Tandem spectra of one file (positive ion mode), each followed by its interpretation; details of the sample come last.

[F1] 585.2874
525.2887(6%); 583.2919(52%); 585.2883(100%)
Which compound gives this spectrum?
Ion formula C24H50KO13+; adduct and structure open. Another ion of the same compound would help confirm this. RT 2.3 min.

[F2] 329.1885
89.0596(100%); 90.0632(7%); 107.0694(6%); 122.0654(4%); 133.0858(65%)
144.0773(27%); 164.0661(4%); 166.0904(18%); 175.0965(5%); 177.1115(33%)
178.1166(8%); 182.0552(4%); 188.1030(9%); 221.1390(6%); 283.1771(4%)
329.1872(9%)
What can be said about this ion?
By mass alone: 107.0694 C4H11O3+, 89.0596 C4H9O2+. Commonly read as 89.0596 (polyethylene glycol unit), though other structures fit. RT 2.4 min.

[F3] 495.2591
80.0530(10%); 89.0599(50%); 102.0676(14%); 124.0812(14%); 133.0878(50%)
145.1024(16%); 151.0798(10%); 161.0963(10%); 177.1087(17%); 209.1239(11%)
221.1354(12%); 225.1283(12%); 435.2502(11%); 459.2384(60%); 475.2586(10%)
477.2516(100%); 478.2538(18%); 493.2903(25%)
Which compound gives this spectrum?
Best ion formula, uncertain: C26H39O9+. RT 2.6 min.

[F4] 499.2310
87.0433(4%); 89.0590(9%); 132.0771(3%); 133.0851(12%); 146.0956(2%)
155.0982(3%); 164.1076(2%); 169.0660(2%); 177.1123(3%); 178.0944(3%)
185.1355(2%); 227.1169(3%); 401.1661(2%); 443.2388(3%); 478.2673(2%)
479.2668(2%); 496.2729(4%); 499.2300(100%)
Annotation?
By mass alone: 164.1076 C10H14NO+, 146.0956 C10H12N+, 89.0590 C4H9O2+, 87.0433 C4H7O2+. Commonly read as 89.0590 (polyethylene glycol unit), though other structures fit. RT 2.6 min.

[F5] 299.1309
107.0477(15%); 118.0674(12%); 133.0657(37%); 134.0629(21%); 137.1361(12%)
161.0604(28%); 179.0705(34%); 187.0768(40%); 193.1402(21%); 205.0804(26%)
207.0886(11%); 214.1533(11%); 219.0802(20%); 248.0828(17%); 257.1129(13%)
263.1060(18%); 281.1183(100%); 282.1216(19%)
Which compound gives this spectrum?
Not annotated. RT 2.6 min.

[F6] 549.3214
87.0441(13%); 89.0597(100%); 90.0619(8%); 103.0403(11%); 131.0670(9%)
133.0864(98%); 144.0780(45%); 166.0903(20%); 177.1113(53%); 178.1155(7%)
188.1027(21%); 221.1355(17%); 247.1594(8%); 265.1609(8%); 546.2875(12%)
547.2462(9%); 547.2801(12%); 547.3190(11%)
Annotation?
By mass alone: 133.0864 C6H13O3+, 89.0597 C4H9O2+, 87.0441 C4H7O2+. Commonly read as 133.0864 (polyethylene glycol unit), 89.0597 (polyethylene glycol unit), though other structures fit. RT 2.7 min.

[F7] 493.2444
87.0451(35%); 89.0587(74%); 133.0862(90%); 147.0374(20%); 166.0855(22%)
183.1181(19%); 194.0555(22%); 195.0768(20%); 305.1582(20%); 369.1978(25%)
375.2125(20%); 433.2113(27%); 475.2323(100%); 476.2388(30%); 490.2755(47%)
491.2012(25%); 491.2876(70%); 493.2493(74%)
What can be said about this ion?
Neutral losses: H2O to 475.2323. By mass alone: 133.0862 C6H13O3+, 89.0587 C4H9O2+, 87.0451 C4H7O2+. Commonly read as 133.0862 (polyethylene glycol unit), 89.0587 (polyethylene glycol unit), though other structures fit. RT 2.7 min.

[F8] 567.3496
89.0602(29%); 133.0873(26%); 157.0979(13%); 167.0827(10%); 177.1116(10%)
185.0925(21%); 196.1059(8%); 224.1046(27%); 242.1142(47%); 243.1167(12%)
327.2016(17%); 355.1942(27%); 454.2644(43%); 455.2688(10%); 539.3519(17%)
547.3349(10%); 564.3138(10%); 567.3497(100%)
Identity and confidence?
C27H47N6O7+; most likely C27H46N6O7 as [M+H]+. No structure assigned. RT 2.8 min.
Annotated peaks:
567.3497 = precursor
539.3519 = C26H47N6O6+
454.2644 = C21H36N5O6+
355.1942 = C11H27N6O7+
327.2016 = C15H27N4O4+
242.1142 = C10H16N3O4+
185.0925 = C8H13N2O3+
157.0979 = C7H13N2O2+
Structure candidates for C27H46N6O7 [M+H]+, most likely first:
Cyclo(glycylleucylvalylleucylprolylseryl), CC(C)CC1N=C(O)C(C(C)C)N=C(O)C(CC(C)C)N=C(O)CN=C(O)C(CO)N=C(O)C2CCCN2C1=O 0.39
not listed 0.61

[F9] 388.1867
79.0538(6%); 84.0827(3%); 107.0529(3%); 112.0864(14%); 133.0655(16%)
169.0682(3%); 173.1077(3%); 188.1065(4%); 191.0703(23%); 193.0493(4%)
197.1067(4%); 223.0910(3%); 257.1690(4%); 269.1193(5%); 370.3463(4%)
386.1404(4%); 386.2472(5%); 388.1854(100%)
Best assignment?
Best ion formula, uncertain: C20H26N3O5+. RT 2.8 min.
Annotated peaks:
388.1854 = precursor
197.1067 = C13H13N2+
193.0493 = C10H9O4+
191.0703 = C11H11O3+
188.1065 = C12H14NO+
173.1077 = C11H13N2+
133.0655 = C9H9O+
112.0864 = C5H10N3+
79.0538 = C6H7+

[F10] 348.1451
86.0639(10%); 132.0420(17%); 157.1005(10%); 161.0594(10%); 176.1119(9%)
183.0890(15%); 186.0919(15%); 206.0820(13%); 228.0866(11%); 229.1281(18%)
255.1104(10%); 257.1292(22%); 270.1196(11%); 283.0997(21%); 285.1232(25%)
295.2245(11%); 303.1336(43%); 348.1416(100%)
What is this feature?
Neutral losses: C6H10O5 to 186.0919. By mass alone: 157.1005 C12H13+. RT 2.8 min.

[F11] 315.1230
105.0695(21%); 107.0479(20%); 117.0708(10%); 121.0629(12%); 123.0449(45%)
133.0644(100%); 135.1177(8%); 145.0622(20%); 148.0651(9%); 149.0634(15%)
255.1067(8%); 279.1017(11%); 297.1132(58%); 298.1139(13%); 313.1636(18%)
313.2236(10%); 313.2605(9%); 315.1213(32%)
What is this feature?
C18H19O5+; most likely C18H18O5 as [M+H]+. No structure assigned. RT 2.8 min.
Annotated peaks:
315.1213 = precursor
297.1132 = C18H17O4+
279.1017 = C18H15O3+
135.1177 = C10H15+
133.0644 = C9H9O+
123.0449 = C7H7O2+
117.0708 = C9H9+
105.0695 = C8H9+
Structure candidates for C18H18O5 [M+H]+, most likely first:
6-Hydroxyenterolactone, O=C1OCC(Cc2cccc(O)c2)C1Cc1cc(O)ccc1O 0.14
5-Hydroxyenterolactone, O=C1OCC(Cc2cccc(O)c2)C1Cc1cc(O)cc(O)c1 0.14
4-Hydroxyenterolactone, O=C1OCC(Cc2cccc(O)c2)C1Cc1ccc(O)c(O)c1 0.08
2'-Hydroxyenterolactone, O=C1OCC(Cc2cccc(O)c2O)C1Cc1cccc(O)c1 0.06
4'-Hydroxyenterolactone, O=C1OCC(Cc2ccc(O)c(O)c2)C1Cc1cccc(O)c1 0.05
not listed 0.53

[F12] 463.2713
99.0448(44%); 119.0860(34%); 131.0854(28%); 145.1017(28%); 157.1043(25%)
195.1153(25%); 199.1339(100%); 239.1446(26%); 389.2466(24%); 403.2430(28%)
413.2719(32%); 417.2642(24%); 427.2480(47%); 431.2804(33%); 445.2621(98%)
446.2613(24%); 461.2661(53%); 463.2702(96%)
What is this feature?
Best ion formula, uncertain: C26H39O7+. RT 2.8 min.
Annotated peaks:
427.2480 = C26H35O5+
417.2642 = C25H37O5+
199.1339 = C11H19O3+
145.1017 = C11H13+
131.0854 = C10H11+
119.0860 = C9H11+
99.0448 = C5H7O2+

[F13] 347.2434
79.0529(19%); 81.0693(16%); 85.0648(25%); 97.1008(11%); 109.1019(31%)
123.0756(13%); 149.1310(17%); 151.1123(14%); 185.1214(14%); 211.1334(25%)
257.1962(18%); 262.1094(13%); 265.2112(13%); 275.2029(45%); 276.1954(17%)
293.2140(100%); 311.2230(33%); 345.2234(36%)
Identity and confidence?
Best ion formula, uncertain: C18H35O6+. A better scan would help confirm this. RT 3.0 min.

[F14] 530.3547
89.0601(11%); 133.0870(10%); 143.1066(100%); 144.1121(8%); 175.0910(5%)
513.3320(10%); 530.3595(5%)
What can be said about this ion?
By mass alone: 89.0601 C4H9O2+. Ranked ion formulas (unconfirmed): C28H49N3NaO5+, score 0.09. RT 3.0 min.

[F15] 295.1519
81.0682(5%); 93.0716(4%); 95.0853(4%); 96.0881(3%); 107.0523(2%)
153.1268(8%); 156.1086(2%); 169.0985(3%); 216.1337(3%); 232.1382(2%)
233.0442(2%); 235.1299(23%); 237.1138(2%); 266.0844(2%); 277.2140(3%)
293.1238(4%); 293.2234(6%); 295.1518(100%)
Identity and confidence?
Best ion formula, uncertain: C14H24NaO5+. RT 3.0 min.
Annotated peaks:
295.1518 = precursor
235.1299 = C12H20NaO3+
153.1268 = C10H17O+
95.0853 = C7H11+
Structure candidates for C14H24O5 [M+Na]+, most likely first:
CC(=O)OC1CC(C(C)(C)O)C(OC(C)=O)CC1C 0.12
CC(=O)OCC(C)(OC(C)=O)C1CCC(CO)CC1 (in silico) 0.04
not listed 0.84

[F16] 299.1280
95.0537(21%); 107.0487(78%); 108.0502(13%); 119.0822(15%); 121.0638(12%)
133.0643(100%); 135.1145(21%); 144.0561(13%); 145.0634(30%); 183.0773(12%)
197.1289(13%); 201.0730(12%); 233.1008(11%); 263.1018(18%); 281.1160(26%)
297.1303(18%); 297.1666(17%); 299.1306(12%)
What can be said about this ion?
[M+H]+ of C18H18O4; a weak lead is Enterolactone, O=C1OCC(Cc2cccc(O)c2)C1Cc1cccc(O)c1 or something close to it. RT 3.0 min.
Annotated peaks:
299.1306 = precursor
281.1160 = C18H17O3+
144.0561 = C10H8O+•
133.0643 = C9H9O+
121.0638 = C8H9O+
107.0487 = C7H7O+
Structure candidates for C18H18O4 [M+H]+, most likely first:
Enterolactone, O=C1OCC(Cc2cccc(O)c2)C1Cc1cccc(O)c1 0.26
3,4-bis[(4-hydroxyphenyl)methyl]oxolan-2-one, O=C1OCC(Cc2ccc(O)cc2)C1Cc1ccc(O)cc1 0.05
not listed 0.69

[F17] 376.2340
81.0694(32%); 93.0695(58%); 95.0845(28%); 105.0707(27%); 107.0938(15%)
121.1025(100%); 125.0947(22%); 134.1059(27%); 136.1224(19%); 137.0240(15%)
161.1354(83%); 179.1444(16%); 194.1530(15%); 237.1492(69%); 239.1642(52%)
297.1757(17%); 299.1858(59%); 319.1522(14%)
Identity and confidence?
Ion formula C18H34NO7+; adduct and structure open. A better scan would help confirm this. RT 3.2 min.

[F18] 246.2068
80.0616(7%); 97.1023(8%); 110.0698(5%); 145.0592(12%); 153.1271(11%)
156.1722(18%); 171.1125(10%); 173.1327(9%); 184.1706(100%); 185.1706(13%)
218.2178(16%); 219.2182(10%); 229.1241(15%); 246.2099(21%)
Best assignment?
Best ion formula, uncertain: C13H28NO3+. RT 3.2 min.
Annotated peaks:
184.1706 = C11H22NO+
153.1271 = C10H17O+
Structure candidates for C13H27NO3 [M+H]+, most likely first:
N-[2-(2-hydroxyethoxy)ethyl]nonanamide, CCCCCCCCC(=O)NCCOCCO 0.19
not listed 0.81

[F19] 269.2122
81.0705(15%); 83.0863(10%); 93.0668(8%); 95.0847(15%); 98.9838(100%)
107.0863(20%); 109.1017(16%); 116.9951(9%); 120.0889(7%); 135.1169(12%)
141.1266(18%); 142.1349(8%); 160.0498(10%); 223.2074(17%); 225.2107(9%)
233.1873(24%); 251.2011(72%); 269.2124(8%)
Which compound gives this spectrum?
Best ion formula, uncertain: C16H29O3+. RT 3.7 min.
Annotated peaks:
269.2124 = precursor
251.2011 = C16H27O2+
141.1266 = C9H17O+
135.1169 = C10H15+
109.1017 = C8H13+
107.0863 = C8H11+
95.0847 = C7H11+
83.0863 = C6H11+
81.0705 = C6H9+

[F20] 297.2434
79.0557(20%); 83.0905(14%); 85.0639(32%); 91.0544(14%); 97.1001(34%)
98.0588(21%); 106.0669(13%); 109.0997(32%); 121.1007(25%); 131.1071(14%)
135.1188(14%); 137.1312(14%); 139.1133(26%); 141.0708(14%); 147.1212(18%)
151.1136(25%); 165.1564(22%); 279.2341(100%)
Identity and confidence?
Ion formula C18H33O3+; adduct and structure open. A better scan would help confirm this. RT 3.8 min.

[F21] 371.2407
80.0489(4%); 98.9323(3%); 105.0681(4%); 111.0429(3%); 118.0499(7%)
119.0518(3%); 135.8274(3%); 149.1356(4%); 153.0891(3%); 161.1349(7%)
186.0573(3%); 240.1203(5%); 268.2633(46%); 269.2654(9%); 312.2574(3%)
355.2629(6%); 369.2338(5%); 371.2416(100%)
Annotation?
Best ion formula, uncertain: C18H36NaO6+. This spectrum alone may not be enough to confirm it. RT 4.0 min.

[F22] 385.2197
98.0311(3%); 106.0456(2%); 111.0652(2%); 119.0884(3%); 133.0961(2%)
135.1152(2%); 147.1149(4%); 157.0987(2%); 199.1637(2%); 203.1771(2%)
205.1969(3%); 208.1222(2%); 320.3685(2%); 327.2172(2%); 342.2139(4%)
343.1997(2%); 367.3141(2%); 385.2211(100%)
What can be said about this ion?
Neutral losses: HNCO to 342.2139. By mass alone: 133.0961 C5H13N2O2+. RT 4.0 min.

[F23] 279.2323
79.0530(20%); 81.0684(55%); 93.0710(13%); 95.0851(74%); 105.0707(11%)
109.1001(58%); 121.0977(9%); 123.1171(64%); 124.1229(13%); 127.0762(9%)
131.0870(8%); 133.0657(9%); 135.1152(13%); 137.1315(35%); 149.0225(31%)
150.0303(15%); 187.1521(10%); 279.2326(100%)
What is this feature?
Ion formula C18H31O2+; adduct and structure open. A better scan would help confirm this. RT 4.2 min.
Annotated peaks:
279.2326 = precursor
137.1315 = C10H17+
133.0657 = C9H9O+
127.0762 = C7H11O2+
123.1171 = C9H15+
109.1001 = C8H13+
105.0707 = C8H9+
95.0851 = C7H11+

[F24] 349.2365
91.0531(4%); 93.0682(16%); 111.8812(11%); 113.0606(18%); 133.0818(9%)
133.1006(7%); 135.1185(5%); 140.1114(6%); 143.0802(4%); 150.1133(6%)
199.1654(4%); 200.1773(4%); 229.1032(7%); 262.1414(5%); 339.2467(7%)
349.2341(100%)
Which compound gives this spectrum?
Ion formula C19H34NaO4+; adduct and structure open. Another ion of the same compound would help confirm this. RT 4.3 min.

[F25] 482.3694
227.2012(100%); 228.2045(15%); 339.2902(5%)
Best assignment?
Likely CCCCCCCCCCCC(=O)OCCOCCOCCOCCOCCOCCO or a close isomer (C24H48O8, [M+NH4]+). Likely class: Fatty Acyls. RT 4.6 min.
Annotated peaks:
339.2902 = C21H39O3+
227.2012 = C14H27O2+
Structure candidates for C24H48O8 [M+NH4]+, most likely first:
CCCCCCCCCCCC(=O)OCCOCCOCCOCCOCCOCCO 0.77
not listed 0.23

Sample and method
Sample origin: Homo sapiens
MS platform: maXis
Method: maXis QTOF LC-MS
Project: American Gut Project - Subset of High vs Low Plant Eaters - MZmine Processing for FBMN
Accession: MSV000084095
